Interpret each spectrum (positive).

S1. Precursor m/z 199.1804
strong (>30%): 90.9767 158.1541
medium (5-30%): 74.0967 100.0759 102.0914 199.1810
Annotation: Best ion formula, uncertain: C11H23N2O+. It comes off at 543 s.
Peak formulas, by exact mass: 199.1810 = precursor; 158.1541 = C9H20NO+; 102.0914 = C5H12NO+; 100.0759 = C5H10NO+; 74.0967 = C4H12N+

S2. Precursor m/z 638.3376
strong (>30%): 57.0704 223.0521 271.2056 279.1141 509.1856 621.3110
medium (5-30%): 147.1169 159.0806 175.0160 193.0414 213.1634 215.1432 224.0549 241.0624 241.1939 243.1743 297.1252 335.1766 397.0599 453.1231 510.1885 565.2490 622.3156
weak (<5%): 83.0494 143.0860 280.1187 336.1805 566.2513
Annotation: Tentatively CC(C)(C)c1ccc(OP2OCC3(CO2)COP(=O)(Oc2ccc(C(C)(C)C)cc2C(C)(C)C)OC3)c(C(C)(C)C)c1 (C33H50O7P2, [M+NH4]+). It comes off at 541 s.
Peak formulas, by exact mass: 621.3110 = C33H51O7P2+; 565.2490 = C29H43O7P2+; 509.1856 = C25H35O7P2+; 453.1231 = C21H27O7P2+; 397.0599 = C17H19O7P2+; 297.1252 = C15H22O4P+; 279.1141 = C15H20O3P+; 271.2056 = C19H27O+; 243.1743 = C17H23O+; 241.1939 = C18H25+; 241.0624 = C11H14O4P+; 223.0521 = C11H12O3P+; 215.1432 = C15H19O+; 213.1634 = C16H21+; 175.0160 = C6H8O4P+; 159.0806 = C11H11O+; 147.1169 = C11H15+; 143.0860 = C11H11+; 83.0494 = C5H7O+; 57.0704 = C4H9+
Chance of each structure for C33H50O7P2 [M+NH4]+: 0.55 CC(C)(C)c1ccc(OP2OCC3(CO2)COP(=O)(Oc2ccc(C(C)(C)C)cc2C(C)(C)C)OC3)c(C(C)(C)C)c1; 0.45 something else

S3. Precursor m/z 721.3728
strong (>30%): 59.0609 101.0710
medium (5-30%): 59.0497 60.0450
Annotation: By mass alone: 101.0710 C4H9N2O+, 60.0450 C2H6NO+, 59.0609 C2H7N2+, 59.0497 C3H7O+. It comes off at 542 s.
